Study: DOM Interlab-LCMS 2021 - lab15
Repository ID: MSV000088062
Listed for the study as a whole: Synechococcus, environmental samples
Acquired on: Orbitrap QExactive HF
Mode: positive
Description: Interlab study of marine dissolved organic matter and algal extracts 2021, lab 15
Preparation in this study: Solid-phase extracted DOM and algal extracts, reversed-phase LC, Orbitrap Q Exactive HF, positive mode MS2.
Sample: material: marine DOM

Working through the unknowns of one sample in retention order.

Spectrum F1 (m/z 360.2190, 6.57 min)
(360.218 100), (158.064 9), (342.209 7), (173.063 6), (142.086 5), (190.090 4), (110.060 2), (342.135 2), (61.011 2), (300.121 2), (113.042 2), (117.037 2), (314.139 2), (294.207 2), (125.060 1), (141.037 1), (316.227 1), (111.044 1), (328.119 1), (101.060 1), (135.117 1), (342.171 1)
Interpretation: Neutral losses: H2O to 342.209. Small ions: 142.086 C7H12NO2+, 135.117 C10H15+, 125.060 C7H9O2+, 111.044 C6H7O2+, 110.060 C6H8NO+, 101.060 C5H9O2+.

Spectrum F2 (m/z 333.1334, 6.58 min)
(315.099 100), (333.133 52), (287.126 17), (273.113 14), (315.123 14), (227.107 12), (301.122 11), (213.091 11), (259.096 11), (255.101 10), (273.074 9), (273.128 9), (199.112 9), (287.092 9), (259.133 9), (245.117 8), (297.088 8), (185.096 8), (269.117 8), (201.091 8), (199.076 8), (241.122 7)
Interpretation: Ion C18H21O6+, likely [M+H]+ of C18H20O6; structure open.

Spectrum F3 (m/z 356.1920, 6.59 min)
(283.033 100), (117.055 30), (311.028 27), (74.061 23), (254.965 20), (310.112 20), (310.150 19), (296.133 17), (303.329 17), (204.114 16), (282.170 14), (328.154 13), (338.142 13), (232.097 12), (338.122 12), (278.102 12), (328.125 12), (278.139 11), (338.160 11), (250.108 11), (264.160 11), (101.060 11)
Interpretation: Neutral losses: C2H6O to 310.150. Small ions: 117.055 C5H9O3+, 101.060 C5H9O2+, 74.061 C3H8NO+.

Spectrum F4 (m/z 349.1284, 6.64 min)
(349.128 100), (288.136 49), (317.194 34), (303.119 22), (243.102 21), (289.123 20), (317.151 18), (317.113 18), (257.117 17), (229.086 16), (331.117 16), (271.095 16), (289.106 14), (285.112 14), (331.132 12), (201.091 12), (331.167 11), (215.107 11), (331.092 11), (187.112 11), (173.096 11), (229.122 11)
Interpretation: The ion is C18H21O7+. A better scan would help confirm this.

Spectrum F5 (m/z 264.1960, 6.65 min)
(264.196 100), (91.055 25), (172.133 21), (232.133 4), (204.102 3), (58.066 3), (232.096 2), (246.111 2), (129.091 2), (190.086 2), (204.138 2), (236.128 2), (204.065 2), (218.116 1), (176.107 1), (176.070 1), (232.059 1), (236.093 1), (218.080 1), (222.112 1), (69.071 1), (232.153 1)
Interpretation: Tentative composition C16H26NO2+.
Peak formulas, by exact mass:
- 264.196 C16H26NO2+ precursor
- 204.138 C13H18NO+ (loss of C3H8O)
- 176.107 C11H14NO+ (loss of C5H12O)
- 172.133 C9H18NO2+ (loss of C7H8)
- 129.091 C7H13O2+
- 91.055 C7H7+
- 58.066 C3H8N+

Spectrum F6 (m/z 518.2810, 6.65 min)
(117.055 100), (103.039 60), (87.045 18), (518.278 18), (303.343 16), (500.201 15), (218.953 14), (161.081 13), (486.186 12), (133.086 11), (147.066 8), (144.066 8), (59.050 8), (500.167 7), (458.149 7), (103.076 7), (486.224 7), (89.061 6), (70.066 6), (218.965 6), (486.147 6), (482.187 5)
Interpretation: Tentatively COC(=O)COCCOCCOCCOCCOCCOCCOCCOCCOCC(=O)O or a related isomer (C21H40O13, [M+NH4]+). Class: Carboxylic acids and derivatives.
Peak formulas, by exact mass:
- 518.278 C21H44NO13+ precursor
- 161.081 C7H13O4+
- 147.066 C6H11O4+
- 133.086 C6H13O3+
- 117.055 C5H9O3+
- 103.076 C5H11O2+
- 103.039 C4H7O3+
- 89.061 C4H9O2+
- 87.045 C4H7O2+
- 59.050 C3H7O+
Ranked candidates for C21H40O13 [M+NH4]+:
- COC(=O)COCCOCCOCCOCCOCCOCCOCCOCCOCC(=O)O (41%)
- something else (59%)

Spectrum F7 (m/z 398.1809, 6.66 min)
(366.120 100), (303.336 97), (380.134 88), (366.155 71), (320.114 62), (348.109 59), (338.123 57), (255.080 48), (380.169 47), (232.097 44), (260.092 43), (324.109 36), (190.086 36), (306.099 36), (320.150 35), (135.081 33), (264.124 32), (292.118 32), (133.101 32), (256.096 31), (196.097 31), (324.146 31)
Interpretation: Neutral losses: CH4O to 366.155. Small ions: 135.081 C9H11O+, 133.101 C10H13+.

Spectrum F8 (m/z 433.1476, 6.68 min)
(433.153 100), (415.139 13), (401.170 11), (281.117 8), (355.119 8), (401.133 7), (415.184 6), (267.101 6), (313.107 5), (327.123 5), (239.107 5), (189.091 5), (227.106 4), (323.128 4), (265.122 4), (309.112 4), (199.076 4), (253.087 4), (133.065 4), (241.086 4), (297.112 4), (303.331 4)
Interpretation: Neutral losses: H2O to 415.139.

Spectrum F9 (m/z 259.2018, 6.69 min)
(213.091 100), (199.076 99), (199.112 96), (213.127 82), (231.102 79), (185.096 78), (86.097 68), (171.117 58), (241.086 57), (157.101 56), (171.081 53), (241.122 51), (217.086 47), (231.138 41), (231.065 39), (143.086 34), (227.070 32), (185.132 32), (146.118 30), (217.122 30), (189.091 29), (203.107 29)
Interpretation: Small ions: 146.118 C7H16NO2+, 86.097 C5H12N+. Commonly read as 86.097 (leucine or isoleucine immonium), though other structures fit.

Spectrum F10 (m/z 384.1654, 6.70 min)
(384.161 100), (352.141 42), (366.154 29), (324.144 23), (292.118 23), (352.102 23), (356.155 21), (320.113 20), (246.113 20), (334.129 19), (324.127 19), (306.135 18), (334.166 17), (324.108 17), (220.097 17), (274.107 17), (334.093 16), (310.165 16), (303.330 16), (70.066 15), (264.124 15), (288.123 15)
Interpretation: Tentative composition C18H26NO8+.
Peak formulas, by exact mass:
- 352.141 C17H22NO7+ (loss of CH4O)
- 334.129 C17H20NO6+ (loss of CH6O2)
- 324.144 C16H22NO6+ (loss of C2H4O2)
- 320.113 C16H18NO6+ (loss of C2H8O2)
- 310.165 C16H24NO5+ (loss of C2H2O3)
- 306.135 C16H20NO5+ (loss of C2H6O3)
- 292.118 C15H18NO5+ (loss of C3H8O3)
- 288.123 C16H18NO4+ (loss of C2H8O4)
- 264.124 C14H18NO4+
- 246.113 C14H16NO3+
- 220.097 C12H14NO3+
- 70.066 C4H8N+

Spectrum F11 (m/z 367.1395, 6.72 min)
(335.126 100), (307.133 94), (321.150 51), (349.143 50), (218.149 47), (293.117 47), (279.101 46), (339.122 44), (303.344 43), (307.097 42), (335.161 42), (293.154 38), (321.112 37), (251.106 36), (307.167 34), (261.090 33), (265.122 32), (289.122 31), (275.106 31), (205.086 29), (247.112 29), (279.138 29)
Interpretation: Tentative composition C18H23O8+. This spectrum alone may not be enough to confirm it.

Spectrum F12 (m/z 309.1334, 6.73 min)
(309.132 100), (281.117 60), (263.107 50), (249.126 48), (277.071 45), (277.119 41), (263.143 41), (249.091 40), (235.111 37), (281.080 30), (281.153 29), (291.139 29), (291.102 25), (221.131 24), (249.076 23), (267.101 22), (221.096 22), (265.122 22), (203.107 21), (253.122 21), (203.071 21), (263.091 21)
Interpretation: The ion is C16H21O6+. Another ion of the same compound would help confirm this.

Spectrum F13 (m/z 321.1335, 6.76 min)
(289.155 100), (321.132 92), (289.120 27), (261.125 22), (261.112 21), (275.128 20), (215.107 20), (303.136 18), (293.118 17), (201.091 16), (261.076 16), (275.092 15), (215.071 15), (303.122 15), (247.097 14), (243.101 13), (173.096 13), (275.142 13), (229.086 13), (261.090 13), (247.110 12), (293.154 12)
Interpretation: Tentative composition C17H21O6+.

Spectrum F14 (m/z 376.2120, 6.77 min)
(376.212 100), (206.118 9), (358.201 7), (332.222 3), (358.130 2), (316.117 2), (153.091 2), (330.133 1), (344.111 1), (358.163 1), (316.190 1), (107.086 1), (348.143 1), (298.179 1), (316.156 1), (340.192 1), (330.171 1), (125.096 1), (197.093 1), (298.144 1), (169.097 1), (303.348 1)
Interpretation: Tentative composition C21H30NO5+.
Peak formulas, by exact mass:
- 376.212 C21H30NO5+ precursor
- 340.192 C21H26NO3+ (loss of 2 H2O)
- 332.222 C20H30NO3+ (loss of CO2)
- 330.171 C19H24NO4+ (loss of C2H6O)
- 316.156 C18H22NO4+ (loss of C3H8O)
- 298.179 C16H26O5+•
- 298.144 C18H20NO3+ (loss of C3H10O2)
- 206.118 C12H16NO2+
- 153.091 C9H13O2+
- 125.096 C8H13O+
- 107.086 C8H11+

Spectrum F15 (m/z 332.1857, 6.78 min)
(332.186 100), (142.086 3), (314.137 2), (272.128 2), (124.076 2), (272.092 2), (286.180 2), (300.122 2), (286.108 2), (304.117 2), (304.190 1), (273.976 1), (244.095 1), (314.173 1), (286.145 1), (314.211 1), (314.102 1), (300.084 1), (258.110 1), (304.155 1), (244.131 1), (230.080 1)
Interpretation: The ion is C19H26NO4+.

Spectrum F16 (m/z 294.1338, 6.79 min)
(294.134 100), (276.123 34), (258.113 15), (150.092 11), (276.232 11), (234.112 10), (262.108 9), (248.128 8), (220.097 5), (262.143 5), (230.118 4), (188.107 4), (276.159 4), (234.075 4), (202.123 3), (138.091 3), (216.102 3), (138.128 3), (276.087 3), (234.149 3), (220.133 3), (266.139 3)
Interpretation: Ion C15H20NO5+, likely [M+H]+ of C15H19NO5; structure open.
Peak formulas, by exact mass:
- 294.134 C15H20NO5+ precursor
- 276.123 C15H18NO4+ (loss of H2O)
- 266.139 C14H20NO4+ (loss of CO)
- 262.108 C14H16NO4+ (loss of CH4O)
- 258.113 C15H16NO3+ (loss of 2 H2O)
- 230.118 C14H16NO2+ (loss of CH2O2 + H2O)
- 220.097 C12H14NO3+ (loss of C3H6O2)
- 216.102 C13H14NO2+ (loss of C2H6O3)
- 202.123 C13H16NO+ (loss of C2H4O4)
- 188.107 C12H14NO+
- 150.092 C9H12NO+
- 138.128 C9H16N+
- 138.091 C8H12NO+

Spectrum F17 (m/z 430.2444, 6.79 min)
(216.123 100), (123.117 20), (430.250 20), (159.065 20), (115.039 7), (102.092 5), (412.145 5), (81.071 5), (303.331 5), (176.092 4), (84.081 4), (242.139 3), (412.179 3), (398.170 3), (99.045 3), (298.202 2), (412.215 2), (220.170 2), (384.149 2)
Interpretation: Likely COC(=O)CCC(=O)OCCN1C(C)(C)CC(OC(=O)CCC(=O)OC)CC1(C)C (C21H35NO8, [M+H]+).
Peak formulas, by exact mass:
- 430.250 C21H36NO8+ precursor
- 216.123 C10H18NO4+
- 176.092 C7H14NO4+
- 159.065 C7H11O4+
- 123.117 C9H15+
- 115.039 C5H7O3+
- 102.092 C5H12NO+
- 84.081 C5H10N+ tetrahydropyridinium (piperidine type)
- 81.071 C6H9+
Ranked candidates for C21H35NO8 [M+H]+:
- COC(=O)CCC(=O)OCCN1C(C)(C)CC(OC(=O)CCC(=O)OC)CC1(C)C (75%)
- something else (25%)

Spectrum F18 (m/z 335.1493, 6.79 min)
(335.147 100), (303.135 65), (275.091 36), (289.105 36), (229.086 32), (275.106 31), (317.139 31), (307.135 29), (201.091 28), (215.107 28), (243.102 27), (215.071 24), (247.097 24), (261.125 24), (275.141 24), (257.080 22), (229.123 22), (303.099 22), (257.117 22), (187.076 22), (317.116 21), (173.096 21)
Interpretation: Tentative composition C18H23O6+. A better scan would help confirm this.
Peak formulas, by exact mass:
- 335.147 C18H23O6+ precursor
- 317.139 C18H21O5+ (loss of H2O)
- 275.091 C15H15O5+ (loss of C3H8O)
- 247.097 C14H15O4+ (loss of C4H8O2)
- 243.102 C15H15O3+ (loss of C3H8O3)
- 229.123 C15H17O2+
- 229.086 C14H13O3+
- 215.107 C14H15O2+
- 215.071 C13H11O3+
- 201.091 C13H13O2+
- 187.076 C12H11O2+
- 173.096 C12H13O+

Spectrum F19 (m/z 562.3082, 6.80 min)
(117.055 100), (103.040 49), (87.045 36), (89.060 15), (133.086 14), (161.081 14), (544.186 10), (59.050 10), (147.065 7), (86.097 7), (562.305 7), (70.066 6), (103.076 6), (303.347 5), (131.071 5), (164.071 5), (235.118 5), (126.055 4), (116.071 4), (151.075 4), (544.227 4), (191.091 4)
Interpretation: [M+NH4]+ of C23H44O14; best candidate, uncertain: COC(=O)COCCOCCOCCOCCOCCOCCOCCOCCOCCOCC(=O)O. Class: Carboxylic acids and derivatives.
Peak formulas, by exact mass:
- 562.305 C23H48NO14+ precursor
- 235.118 C10H19O6+
- 191.091 C8H15O5+
- 164.071 C9H10NO2+
- 161.081 C7H13O4+
- 151.075 C9H11O2+
- 147.065 C6H11O4+
- 133.086 C6H13O3+
- 131.071 C6H11O3+
- 117.055 C5H9O3+
- 103.076 C5H11O2+
- 103.040 C4H7O3+
- 89.060 C4H9O2+
- 87.045 C4H7O2+
- 59.050 C3H7O+
Ranked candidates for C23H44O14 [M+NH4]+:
- COC(=O)COCCOCCOCCOCCOCCOCCOCCOCCOCCOCC(=O)O (59%)
- something else (41%)

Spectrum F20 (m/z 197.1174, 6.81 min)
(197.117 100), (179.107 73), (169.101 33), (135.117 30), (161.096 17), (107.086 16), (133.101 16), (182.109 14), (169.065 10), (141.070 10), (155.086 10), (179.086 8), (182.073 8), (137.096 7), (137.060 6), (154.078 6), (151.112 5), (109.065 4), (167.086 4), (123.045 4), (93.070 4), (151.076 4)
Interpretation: Likely Loliolide, CC1(C)CC(O)CC2(C)OC(=O)C=C12 (C11H16O3, [M+H]+).
Peak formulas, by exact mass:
- 197.117 C11H17O3+ precursor
- 179.107 C11H15O2+ (loss of H2O)
- 161.096 C11H13O+ (loss of 2 H2O)
- 151.112 C10H15O+ (loss of CH2O2)
- 151.076 C9H11O2+ (loss of C2H6O)
- 137.096 C9H13O+ (loss of C2H4O2)
- 137.060 C8H9O2+ (loss of C3H8O)
- 135.117 C10H15+ (loss of CH2O3)
- 133.101 C10H13+ (loss of CH2O2 + H2O)
- 123.045 C7H7O2+ (loss of C4H10O)
- 109.065 C7H9O+ (loss of C4H8O2)
- 107.086 C8H11+ (loss of C3H6O3)
- 93.070 C7H9+
Ranked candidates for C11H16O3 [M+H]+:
- Loliolide, CC1(C)CC(O)CC2(C)OC(=O)C=C12 (80%)
- something else (20%)

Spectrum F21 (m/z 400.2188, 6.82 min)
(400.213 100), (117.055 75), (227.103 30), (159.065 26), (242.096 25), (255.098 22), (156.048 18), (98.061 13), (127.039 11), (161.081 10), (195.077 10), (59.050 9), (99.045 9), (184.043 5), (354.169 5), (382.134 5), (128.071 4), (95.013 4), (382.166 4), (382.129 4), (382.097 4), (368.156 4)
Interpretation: Small ions: 128.071 C6H10NO2+, 127.039 C6H7O3+, 117.055 C5H9O3+, 99.045 C5H7O2+, 98.061 C5H8NO+, 95.013 C5H3O2+, 59.050 C3H7O+.

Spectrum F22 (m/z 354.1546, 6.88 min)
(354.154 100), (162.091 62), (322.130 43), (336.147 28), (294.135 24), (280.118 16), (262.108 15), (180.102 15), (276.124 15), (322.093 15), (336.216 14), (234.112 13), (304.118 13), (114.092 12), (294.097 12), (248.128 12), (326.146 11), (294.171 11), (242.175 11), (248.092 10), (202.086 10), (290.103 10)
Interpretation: Neutral losses: CH4O to 322.130, C2H4O2 to 294.135. Small ions: 114.092 C6H12NO+.
